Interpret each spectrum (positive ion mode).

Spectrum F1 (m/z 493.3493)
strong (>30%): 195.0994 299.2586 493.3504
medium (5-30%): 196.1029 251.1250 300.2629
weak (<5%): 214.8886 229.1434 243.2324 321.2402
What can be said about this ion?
Best ion formula, uncertain: C27H50NaO6+. Elutes at 33.1 min.
Peaks:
- m/z 493.3504 C27H50NaO6+ precursor
- m/z 299.2586 C18H35O3+
- m/z 251.1250 C12H20NaO4+
- m/z 243.2324 C15H31O2+
- m/z 195.0994 C9H16NaO3+

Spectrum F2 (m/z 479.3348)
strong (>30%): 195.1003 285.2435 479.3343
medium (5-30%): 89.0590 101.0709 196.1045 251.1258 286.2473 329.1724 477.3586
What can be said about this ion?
Likely formula C26H48O6 ([M+Na]+, ion C26H48NaO6+). Likely class: Glycerolipids. A better scan would help confirm this. (p = 0.90). Elutes at 33.1 min.
Peaks:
- m/z 479.3343 C26H48NaO6+ precursor
- m/z 285.2435 C17H33O3+

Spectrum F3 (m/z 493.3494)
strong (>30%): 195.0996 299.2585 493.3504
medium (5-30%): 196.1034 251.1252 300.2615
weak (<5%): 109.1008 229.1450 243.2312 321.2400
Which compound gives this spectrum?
Best ion formula, uncertain: C27H50NaO6+. Elutes at 33.1 min.
Peaks:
- m/z 493.3504 C27H50NaO6+ precursor
- m/z 299.2585 C18H35O3+

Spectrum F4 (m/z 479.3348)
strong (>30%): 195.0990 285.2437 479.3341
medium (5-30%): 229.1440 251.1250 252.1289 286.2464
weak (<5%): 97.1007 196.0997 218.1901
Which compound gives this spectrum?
Likely formula C26H48O6 ([M+Na]+, ion C26H48NaO6+). Likely class: Glycerolipids. (p = 0.91). Elutes at 33.1 min.
Peaks:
- m/z 479.3341 C26H48NaO6+ precursor
- m/z 285.2437 C17H33O3+
- m/z 251.1250 C12H20NaO4+
- m/z 195.0990 C9H16NaO3+
- m/z 97.1007 C7H13+

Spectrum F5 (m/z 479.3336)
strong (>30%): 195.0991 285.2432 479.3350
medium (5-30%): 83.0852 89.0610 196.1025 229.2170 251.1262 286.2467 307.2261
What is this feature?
Likely formula C26H48O6 ([M+Na]+, ion C26H48NaO6+). Likely class: Glycerolipids. (p = 0.91). Elutes at 33.2 min.
Peaks:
- m/z 479.3350 C26H48NaO6+ precursor
- m/z 285.2432 C17H33O3+
- m/z 229.2170 C14H29O2+
- m/z 195.0991 C9H16NaO3+
- m/z 83.0852 C6H11+

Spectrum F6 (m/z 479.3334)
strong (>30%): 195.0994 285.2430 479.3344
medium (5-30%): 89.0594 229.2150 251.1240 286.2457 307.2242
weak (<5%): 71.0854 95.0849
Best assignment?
Likely formula C26H48O6 ([M+Na]+, ion C26H48NaO6+). (p = 0.93). Elutes at 33.3 min.
Peaks:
- m/z 479.3344 C26H48NaO6+ precursor
- m/z 285.2430 C17H33O3+
- m/z 251.1240 C12H20NaO4+
- m/z 229.2150 C14H29O2+
- m/z 195.0994 C9H16NaO3+
- m/z 71.0854 C5H11+

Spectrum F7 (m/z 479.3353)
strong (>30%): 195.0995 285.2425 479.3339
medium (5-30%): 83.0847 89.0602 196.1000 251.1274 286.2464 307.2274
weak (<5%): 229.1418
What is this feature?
Likely formula C26H48O6 ([M+Na]+, ion C26H48NaO6+). (p = 0.92). Elutes at 33.3 min.
Peaks:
- m/z 479.3339 C26H48NaO6+ precursor
- m/z 285.2425 C17H33O3+
- m/z 195.0995 C9H16NaO3+
- m/z 83.0847 C6H11+

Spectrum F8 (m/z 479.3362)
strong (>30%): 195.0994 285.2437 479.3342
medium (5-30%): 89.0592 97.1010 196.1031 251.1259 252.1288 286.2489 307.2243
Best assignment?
Likely formula C26H48O6 ([M+Na]+, ion C26H48NaO6+). Likely class: Glycerolipids. (p = 0.92). Elutes at 33.3 min.
Peaks:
- m/z 479.3342 C26H48NaO6+ precursor
- m/z 285.2437 C17H33O3+
- m/z 195.0994 C9H16NaO3+
- m/z 97.1010 C7H13+

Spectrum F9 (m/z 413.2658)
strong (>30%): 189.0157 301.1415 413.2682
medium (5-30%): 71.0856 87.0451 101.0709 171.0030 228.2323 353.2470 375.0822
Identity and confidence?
[M+Na]+ of C24H38O4; a weak lead is Diisooctyl phthalate, CC(C)CCCCCOC(=O)c1ccccc1C(=O)OCCCCCC(C)C or something close to it. (p = 0.55). Elutes at 33.5 min.
Ranked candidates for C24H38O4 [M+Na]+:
- 0.25 Dioctyl Phthalate, CCCCCCCCOC(=O)c1ccccc1C(=O)OCCCCCCCC
- 0.16 Diisooctyl phthalate, CC(C)CCCCCOC(=O)c1ccccc1C(=O)OCCCCCC(C)C
- 0.09 CCCCCCC(C)OC(=O)c1ccccc1C(=O)OC(C)CCCCCC
- 0.50 none of these
Peaks:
- m/z 413.2682 C24H38NaO4+ precursor
- m/z 301.1415 C16H22NaO4+
- m/z 189.0157 C8H6NaO4+
- m/z 87.0451 C4H7O2+
- m/z 71.0856 C5H11+

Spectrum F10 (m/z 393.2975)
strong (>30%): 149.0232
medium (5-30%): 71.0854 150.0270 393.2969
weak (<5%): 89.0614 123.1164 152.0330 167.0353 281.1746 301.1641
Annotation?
Likely formula C22H42O4 ([M+Na]+, ion C22H42NaO4+). Elutes at 33.6 min.

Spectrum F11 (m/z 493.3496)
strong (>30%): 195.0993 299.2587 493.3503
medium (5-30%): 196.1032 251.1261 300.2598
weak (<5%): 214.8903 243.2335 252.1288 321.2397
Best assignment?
Best ion formula, uncertain: C27H50NaO6+. Elutes at 33.9 min.
Peaks:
- m/z 493.3503 C27H50NaO6+ precursor
- m/z 299.2587 C18H35O3+
- m/z 195.0993 C9H16NaO3+

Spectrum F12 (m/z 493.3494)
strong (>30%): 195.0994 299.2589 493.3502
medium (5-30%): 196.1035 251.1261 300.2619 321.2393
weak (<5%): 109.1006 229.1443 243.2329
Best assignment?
Best ion formula, uncertain: C27H50NaO6+. Elutes at 33.9 min.
Peaks:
- m/z 493.3502 C27H50NaO6+ precursor
- m/z 299.2589 C18H35O3+
- m/z 243.2329 C15H31O2+
- m/z 195.0994 C9H16NaO3+

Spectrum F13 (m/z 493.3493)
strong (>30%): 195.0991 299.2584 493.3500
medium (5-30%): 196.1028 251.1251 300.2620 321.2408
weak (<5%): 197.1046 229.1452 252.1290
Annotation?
Best ion formula, uncertain: C27H50NaO6+. Elutes at 34.0 min.
Peaks:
- m/z 493.3500 C27H50NaO6+ precursor
- m/z 299.2584 C18H35O3+
- m/z 251.1251 C12H20NaO4+
- m/z 195.0991 C9H16NaO3+

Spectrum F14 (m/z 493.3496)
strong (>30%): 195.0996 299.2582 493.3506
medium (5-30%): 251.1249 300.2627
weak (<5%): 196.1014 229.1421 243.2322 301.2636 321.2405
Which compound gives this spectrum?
Best ion formula, uncertain: C27H50NaO6+. Elutes at 34.0 min.
Peaks:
- m/z 493.3506 C27H50NaO6+ precursor
- m/z 299.2582 C18H35O3+
- m/z 251.1249 C12H20NaO4+
- m/z 243.2322 C15H31O2+

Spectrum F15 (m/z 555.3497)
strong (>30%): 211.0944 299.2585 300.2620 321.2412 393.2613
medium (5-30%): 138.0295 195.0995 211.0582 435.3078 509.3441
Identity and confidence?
Best ion formula, uncertain: C26H47N6O7+. This spectrum alone may not be enough to confirm it. (p = 0.61). Elutes at 34.0 min.
Peaks:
- m/z 509.3441 C25H45N6O5+ (loss of CH2O2)
- m/z 138.0295 C5H4N3O2+

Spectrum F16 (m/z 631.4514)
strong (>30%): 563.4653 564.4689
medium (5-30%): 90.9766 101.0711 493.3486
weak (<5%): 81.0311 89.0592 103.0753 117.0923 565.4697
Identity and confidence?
Best ion formula, uncertain: C38H63O7+. Another ion of the same compound would help confirm this. (p = 0.55). Elutes at 34.2 min.
Peaks:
- m/z 493.3486 C29H49O6+

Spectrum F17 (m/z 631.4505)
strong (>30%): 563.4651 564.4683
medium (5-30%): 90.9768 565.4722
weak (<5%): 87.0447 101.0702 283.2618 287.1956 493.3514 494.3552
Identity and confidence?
Best ion formula, uncertain: C38H63O7+. Another ion of the same compound would help confirm this. (p = 0.60). Elutes at 34.2 min.
Peaks:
- m/z 493.3514 C29H49O6+

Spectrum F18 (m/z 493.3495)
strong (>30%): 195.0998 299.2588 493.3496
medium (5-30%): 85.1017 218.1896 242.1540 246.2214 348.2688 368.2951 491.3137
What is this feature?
Best ion formula, uncertain: C27H50NaO6+. Elutes at 36.2 min.
Peaks:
- m/z 493.3496 C27H50NaO6+ precursor
- m/z 299.2588 C18H35O3+
- m/z 85.1017 C6H13+

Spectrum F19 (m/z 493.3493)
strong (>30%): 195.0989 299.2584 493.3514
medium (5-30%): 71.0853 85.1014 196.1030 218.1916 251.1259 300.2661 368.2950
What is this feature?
Best ion formula, uncertain: C27H50NaO6+. Elutes at 36.2 min.
Peaks:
- m/z 493.3514 C27H50NaO6+ precursor
- m/z 299.2584 C18H35O3+
- m/z 195.0989 C9H16NaO3+
- m/z 85.1014 C6H13+
- m/z 71.0853 C5H11+

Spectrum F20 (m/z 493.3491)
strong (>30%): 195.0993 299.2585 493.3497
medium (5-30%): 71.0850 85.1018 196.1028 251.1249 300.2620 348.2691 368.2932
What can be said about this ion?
Best ion formula, uncertain: C27H50NaO6+. Elutes at 36.2 min.
Peaks:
- m/z 493.3497 C27H50NaO6+ precursor
- m/z 299.2585 C18H35O3+
- m/z 251.1249 C12H20NaO4+
- m/z 195.0993 C9H16NaO3+
- m/z 85.1018 C6H13+
- m/z 71.0850 C5H11+

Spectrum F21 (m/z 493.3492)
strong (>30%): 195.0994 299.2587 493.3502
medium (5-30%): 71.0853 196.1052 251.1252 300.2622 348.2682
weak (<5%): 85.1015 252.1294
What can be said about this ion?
Best ion formula, uncertain: C27H50NaO6+. Elutes at 36.3 min.
Peaks:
- m/z 493.3502 C27H50NaO6+ precursor
- m/z 299.2587 C18H35O3+
- m/z 195.0994 C9H16NaO3+
- m/z 85.1015 C6H13+
- m/z 71.0853 C5H11+

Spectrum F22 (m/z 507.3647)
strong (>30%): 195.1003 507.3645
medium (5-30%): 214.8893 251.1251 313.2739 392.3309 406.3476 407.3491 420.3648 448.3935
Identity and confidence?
Best ion formula, uncertain: C28H52NaO6+. Elutes at 36.4 min.
Peaks:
- m/z 507.3645 C28H52NaO6+ precursor
- m/z 313.2739 C19H37O3+
- m/z 251.1251 C12H20NaO4+

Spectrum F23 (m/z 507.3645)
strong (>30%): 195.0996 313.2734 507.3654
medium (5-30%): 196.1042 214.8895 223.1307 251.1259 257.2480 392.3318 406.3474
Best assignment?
Best ion formula, uncertain: C28H52NaO6+. Elutes at 36.4 min.
Peaks:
- m/z 507.3654 C28H52NaO6+ precursor
- m/z 313.2734 C19H37O3+
- m/z 257.2480 C16H33O2+

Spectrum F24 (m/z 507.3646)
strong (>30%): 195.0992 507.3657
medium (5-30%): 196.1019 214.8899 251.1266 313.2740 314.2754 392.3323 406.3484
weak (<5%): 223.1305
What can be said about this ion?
Best ion formula, uncertain: C28H52NaO6+. Elutes at 36.4 min.
Peaks:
- m/z 507.3657 C28H52NaO6+ precursor
- m/z 313.2740 C19H37O3+
- m/z 223.1305 C11H20NaO3+
- m/z 195.0992 C9H16NaO3+

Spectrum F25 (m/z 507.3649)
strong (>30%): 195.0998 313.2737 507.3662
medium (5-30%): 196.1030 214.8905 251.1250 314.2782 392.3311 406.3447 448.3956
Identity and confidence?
Best ion formula, uncertain: C28H52NaO6+. Elutes at 36.5 min.
Peaks:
- m/z 507.3662 C28H52NaO6+ precursor
- m/z 313.2737 C19H37O3+
- m/z 251.1250 C12H20NaO4+

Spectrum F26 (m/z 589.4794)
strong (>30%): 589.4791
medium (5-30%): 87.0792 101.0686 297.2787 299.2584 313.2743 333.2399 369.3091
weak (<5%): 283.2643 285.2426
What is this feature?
Best ion formula, uncertain: C35H66NaO5+. Elutes at 36.5 min.
Peaks:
- m/z 589.4791 C35H66NaO5+ precursor
- m/z 369.3091 C24H42NaO+
- m/z 333.2399 C19H34NaO3+
- m/z 313.2743 C19H37O3+
- m/z 299.2584 C18H35O3+
- m/z 297.2787 C19H37O2+
- m/z 285.2426 C17H33O3+
- m/z 283.2643 C18H35O2+
- m/z 87.0792 C5H11O+

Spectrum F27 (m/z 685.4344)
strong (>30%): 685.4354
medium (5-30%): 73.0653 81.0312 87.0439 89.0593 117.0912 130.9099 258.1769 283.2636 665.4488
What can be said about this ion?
Best ion formula, uncertain: C42H63NaO4P+. Another ion of the same compound would help confirm this. Elutes at 36.5 min.

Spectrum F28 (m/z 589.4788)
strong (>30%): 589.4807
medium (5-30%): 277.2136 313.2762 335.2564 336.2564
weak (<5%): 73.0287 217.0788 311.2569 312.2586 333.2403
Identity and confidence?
Best ion formula, uncertain: C35H66NaO5+. Elutes at 36.6 min.
Peaks:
- m/z 589.4807 C35H66NaO5+ precursor
- m/z 333.2403 C19H34NaO3+
- m/z 313.2762 C19H37O3+
- m/z 73.0287 C3H5O2+

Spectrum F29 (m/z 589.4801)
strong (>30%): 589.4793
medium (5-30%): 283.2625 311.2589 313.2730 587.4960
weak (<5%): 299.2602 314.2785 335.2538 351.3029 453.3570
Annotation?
Best ion formula, uncertain: C35H66NaO5+. Elutes at 36.6 min.
Peaks:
- m/z 589.4793 C35H66NaO5+ precursor
- m/z 335.2538 C19H36NaO3+
- m/z 313.2730 C19H37O3+
- m/z 299.2602 C18H35O3+
- m/z 283.2625 C18H35O2+

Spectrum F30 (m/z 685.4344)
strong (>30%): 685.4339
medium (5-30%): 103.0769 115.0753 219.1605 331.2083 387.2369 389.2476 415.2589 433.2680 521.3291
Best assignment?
Best ion formula, uncertain: C42H63NaO4P+. Another ion of the same compound would help confirm this. Elutes at 36.6 min.

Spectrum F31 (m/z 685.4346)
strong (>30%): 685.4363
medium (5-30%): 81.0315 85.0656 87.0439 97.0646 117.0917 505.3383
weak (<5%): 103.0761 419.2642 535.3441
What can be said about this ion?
Best ion formula, uncertain: C42H63NaO4P+. Another ion of the same compound would help confirm this. Elutes at 36.6 min.

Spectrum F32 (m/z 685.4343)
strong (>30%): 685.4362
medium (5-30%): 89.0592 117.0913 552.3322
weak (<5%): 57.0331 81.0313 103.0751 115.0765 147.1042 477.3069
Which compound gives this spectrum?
Best ion formula, uncertain: C42H63NaO4P+. Another ion of the same compound would help confirm this. Elutes at 36.6 min.

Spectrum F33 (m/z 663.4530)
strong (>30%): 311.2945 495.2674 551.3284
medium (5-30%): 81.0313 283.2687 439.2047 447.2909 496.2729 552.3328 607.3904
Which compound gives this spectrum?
[M+H]+ of C42H63O4P; best candidate, uncertain: Tris(2,4-di-tert-butylphenyl)phosphate, CC(C)(C)c1ccc(OP(=O)(Oc2ccc(C(C)(C)C)cc2C(C)(C)C)Oc2ccc(C(C)(C)C)cc2C(C)(C)C)c(C(C)(C)C)c1. (p = 0.50). Elutes at 36.6 min.
Ranked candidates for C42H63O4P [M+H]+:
- 0.50 Tris(2,4-di-tert-butylphenyl)phosphate, CC(C)(C)c1ccc(OP(=O)(Oc2ccc(C(C)(C)C)cc2C(C)(C)C)Oc2ccc(C(C)(C)C)cc2C(C)(C)C)c(C(C)(C)C)c1
- 0.04 tris(2,6-ditert-butylphenyl) phosphate, CC(C)(C)c1cccc(C(C)(C)C)c1OP(=O)(Oc1c(C(C)(C)C)cccc1C(C)(C)C)Oc1c(C(C)(C)C)cccc1C(C)(C)C
- 0.04 tris(3,5-ditert-butylphenyl) phosphate, CC(C)(C)c1cc(OP(=O)(Oc2cc(C(C)(C)C)cc(C(C)(C)C)c2)Oc2cc(C(C)(C)C)cc(C(C)(C)C)c2)cc(C(C)(C)C)c1
- 0.42 none of these
Peaks:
- m/z 607.3904 C38H56O4P+ (loss of C4H8)
- m/z 551.3284 C34H48O4P+
- m/z 495.2674 C30H40O4P+
- m/z 439.2047 C26H32O4P+

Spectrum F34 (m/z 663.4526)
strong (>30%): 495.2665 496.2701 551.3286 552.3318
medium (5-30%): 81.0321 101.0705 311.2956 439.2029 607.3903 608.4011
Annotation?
[M+H]+ of C42H63O4P, probably Tris(2,4-di-tert-butylphenyl)phosphate, CC(C)(C)c1ccc(OP(=O)(Oc2ccc(C(C)(C)C)cc2C(C)(C)C)Oc2ccc(C(C)(C)C)cc2C(C)(C)C)c(C(C)(C)C)c1. Likely class: Organic phosphoric acids and derivatives. (p = 0.79). Elutes at 36.7 min.
Ranked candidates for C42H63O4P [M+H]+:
- 0.79 Tris(2,4-di-tert-butylphenyl)phosphate, CC(C)(C)c1ccc(OP(=O)(Oc2ccc(C(C)(C)C)cc2C(C)(C)C)Oc2ccc(C(C)(C)C)cc2C(C)(C)C)c(C(C)(C)C)c1
- 0.21 none of these
Peaks:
- m/z 607.3903 C38H56O4P+ (loss of C4H8)
- m/z 551.3286 C34H48O4P+
- m/z 495.2665 C30H40O4P+
- m/z 439.2029 C26H32O4P+
- m/z 81.0321 C5H5O+

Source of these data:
Mass spectrometer: maXis
Run type: blank
Project: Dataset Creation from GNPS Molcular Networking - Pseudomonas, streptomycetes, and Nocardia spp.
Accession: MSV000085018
